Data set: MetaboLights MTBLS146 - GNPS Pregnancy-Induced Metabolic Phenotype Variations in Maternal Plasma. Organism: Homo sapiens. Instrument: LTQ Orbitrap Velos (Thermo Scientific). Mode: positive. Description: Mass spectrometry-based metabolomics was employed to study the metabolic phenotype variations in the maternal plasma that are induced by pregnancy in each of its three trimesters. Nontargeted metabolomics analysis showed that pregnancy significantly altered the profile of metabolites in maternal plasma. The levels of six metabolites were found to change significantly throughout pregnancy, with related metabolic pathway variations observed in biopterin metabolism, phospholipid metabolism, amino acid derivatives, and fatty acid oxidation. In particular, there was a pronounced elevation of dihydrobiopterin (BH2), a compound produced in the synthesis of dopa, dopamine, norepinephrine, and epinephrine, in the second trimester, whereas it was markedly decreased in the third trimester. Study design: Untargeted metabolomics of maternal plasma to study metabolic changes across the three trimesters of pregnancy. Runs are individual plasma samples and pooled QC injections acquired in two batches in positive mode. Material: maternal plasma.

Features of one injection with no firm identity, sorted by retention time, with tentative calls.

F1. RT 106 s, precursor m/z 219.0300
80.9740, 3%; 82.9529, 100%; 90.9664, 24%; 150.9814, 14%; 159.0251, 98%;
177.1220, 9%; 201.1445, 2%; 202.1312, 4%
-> Reads as inorganic or metal-containing ion. A better scan would help confirm this.

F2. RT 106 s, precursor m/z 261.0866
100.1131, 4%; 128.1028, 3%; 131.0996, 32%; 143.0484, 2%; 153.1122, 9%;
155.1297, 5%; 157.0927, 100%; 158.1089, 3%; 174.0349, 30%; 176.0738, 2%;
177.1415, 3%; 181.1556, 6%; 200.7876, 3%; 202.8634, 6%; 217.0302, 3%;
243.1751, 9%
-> Best ion formula, uncertain: C8H18N2NaO4S+. A better scan would help confirm this. Much of the strong signal is not assigned to this ion.

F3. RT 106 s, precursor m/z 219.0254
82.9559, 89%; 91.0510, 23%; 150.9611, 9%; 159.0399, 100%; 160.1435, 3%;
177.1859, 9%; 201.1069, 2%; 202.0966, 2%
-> Reads as inorganic or metal-containing ion. A better scan would help confirm this.

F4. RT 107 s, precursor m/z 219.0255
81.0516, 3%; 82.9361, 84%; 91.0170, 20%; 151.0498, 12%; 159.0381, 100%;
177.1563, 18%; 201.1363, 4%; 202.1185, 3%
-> Reads as inorganic or metal-containing ion. A better scan would help confirm this.

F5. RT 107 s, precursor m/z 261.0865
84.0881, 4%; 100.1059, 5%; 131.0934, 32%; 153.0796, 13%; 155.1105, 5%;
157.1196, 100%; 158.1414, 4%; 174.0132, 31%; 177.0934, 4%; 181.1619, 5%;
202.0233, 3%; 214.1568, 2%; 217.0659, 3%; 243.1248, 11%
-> The ion is C8H18N2NaO4S+. A better scan would help confirm this.

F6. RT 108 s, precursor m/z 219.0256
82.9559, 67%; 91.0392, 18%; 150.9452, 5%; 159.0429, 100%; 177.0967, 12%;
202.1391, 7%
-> Reads as inorganic or metal-containing ion. A better scan would help confirm this.

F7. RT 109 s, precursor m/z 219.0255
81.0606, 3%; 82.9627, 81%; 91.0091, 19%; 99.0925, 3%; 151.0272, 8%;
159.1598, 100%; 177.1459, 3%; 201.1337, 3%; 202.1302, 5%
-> Reads as inorganic or metal-containing ion. A better scan would help confirm this.

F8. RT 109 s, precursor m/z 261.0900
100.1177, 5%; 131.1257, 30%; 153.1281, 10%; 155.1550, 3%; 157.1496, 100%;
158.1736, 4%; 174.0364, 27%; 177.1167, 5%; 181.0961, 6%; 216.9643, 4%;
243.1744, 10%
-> The ion is C8H18N2NaO4S+. A better scan would help confirm this. Much of the strong signal is not assigned to this ion.

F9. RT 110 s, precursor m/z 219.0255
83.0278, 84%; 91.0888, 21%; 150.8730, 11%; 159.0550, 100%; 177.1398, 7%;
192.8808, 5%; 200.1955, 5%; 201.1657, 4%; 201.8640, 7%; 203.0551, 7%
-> Reads as inorganic or metal-containing ion. A better scan would help confirm this.

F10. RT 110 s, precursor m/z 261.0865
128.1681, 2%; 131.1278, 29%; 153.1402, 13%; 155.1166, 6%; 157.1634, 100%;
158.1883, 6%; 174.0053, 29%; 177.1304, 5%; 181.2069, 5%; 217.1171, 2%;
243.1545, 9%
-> The ion is C8H18N2NaO4S+. A better scan would help confirm this. Much of the strong signal is not assigned to this ion.

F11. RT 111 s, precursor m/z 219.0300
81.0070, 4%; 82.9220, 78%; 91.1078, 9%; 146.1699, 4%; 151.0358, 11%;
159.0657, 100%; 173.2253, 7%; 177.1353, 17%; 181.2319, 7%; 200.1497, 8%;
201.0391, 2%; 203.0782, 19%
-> Reads as inorganic or metal-containing ion. A better scan would help confirm this.

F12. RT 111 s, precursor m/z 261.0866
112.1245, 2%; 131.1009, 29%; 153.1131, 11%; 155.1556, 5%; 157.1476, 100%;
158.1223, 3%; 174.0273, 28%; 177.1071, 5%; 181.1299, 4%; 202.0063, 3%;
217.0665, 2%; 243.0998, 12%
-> The ion is C8H18N2NaO4S+. A better scan would help confirm this. Much of the strong signal is not assigned to this ion.

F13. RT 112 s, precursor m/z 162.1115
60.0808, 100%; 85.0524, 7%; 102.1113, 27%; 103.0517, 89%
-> Best ion formula, uncertain: C7H16NO3+. A better scan would help confirm this.

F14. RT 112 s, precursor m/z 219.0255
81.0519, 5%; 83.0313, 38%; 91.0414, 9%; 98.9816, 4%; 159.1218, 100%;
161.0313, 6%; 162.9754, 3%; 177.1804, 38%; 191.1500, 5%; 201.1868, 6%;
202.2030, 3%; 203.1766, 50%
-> Reads as inorganic or metal-containing ion. A better scan would help confirm this.

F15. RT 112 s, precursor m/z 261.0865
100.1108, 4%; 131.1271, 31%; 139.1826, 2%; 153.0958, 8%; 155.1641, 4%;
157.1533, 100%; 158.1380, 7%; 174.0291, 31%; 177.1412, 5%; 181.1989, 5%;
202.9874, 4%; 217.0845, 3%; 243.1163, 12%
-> The ion is C8H18N2NaO4S+. A better scan would help confirm this. Much of the strong signal is not assigned to this ion.

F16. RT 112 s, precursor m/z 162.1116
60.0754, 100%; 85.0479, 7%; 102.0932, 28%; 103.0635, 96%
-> Best ion formula, uncertain: C7H16NO3+. A better scan would help confirm this. Much of the strong signal is not assigned to this ion.

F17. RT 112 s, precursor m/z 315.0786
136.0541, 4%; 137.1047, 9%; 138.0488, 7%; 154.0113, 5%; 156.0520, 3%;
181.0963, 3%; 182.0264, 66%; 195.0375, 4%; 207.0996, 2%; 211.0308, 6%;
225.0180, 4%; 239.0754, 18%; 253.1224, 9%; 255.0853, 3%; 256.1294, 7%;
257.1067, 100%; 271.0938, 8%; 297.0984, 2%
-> Best ion formula, uncertain: C10H16N2NaO8+. A better scan would help confirm this. Much of the strong signal is not assigned to this ion.

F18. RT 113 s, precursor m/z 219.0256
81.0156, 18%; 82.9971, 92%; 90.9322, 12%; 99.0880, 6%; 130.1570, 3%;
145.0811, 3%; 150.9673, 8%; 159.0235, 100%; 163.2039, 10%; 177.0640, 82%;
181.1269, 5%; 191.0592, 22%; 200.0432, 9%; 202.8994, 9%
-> Reads as inorganic or metal-containing ion. A better scan would help confirm this.

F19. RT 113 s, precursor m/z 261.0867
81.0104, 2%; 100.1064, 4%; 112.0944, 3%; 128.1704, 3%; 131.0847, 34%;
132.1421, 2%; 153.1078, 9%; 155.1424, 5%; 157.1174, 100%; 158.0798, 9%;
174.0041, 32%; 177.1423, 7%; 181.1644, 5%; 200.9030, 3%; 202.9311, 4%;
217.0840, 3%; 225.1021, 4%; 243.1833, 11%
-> The ion is C8H18N2NaO4S+. A better scan would help confirm this.

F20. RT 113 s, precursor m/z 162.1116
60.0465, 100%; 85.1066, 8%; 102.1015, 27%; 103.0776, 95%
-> Best ion formula, uncertain: C7H16NO3+. A better scan would help confirm this. Much of the strong signal is not assigned to this ion.

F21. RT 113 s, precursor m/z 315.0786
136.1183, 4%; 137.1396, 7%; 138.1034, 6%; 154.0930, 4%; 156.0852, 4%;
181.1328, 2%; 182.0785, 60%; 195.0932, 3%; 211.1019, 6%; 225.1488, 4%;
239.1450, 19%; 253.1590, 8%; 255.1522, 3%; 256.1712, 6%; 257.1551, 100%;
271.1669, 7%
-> Best ion formula, uncertain: C10H16N2NaO8+. A better scan would help confirm this. Much of the strong signal is not assigned to this ion.

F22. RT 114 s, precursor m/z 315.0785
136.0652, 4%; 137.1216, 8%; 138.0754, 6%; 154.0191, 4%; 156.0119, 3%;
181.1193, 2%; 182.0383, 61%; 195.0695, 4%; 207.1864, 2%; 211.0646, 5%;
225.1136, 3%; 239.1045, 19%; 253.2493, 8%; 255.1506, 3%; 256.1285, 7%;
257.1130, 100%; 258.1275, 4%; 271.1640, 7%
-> Best ion formula, uncertain: C10H16N2NaO8+. A better scan would help confirm this. Much of the strong signal is not assigned to this ion.

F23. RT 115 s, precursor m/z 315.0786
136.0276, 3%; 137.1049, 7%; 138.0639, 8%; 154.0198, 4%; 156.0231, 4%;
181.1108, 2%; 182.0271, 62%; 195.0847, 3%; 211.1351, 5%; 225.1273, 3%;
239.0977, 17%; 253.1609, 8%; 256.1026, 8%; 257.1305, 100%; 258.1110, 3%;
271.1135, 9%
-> Best ion formula, uncertain: C10H16N2NaO8+. A better scan would help confirm this. Much of the strong signal is not assigned to this ion.

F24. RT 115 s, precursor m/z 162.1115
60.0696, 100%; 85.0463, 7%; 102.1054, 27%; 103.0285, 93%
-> Best ion formula, uncertain: C7H16NO3+. A better scan would help confirm this. Much of the strong signal is not assigned to this ion.

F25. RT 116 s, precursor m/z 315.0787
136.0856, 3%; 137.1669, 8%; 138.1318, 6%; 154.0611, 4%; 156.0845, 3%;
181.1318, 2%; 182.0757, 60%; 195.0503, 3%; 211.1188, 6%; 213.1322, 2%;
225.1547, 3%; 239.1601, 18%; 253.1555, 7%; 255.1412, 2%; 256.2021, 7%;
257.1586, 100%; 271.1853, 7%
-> Best ion formula, uncertain: C10H16N2NaO8+. A better scan would help confirm this. Much of the strong signal is not assigned to this ion.
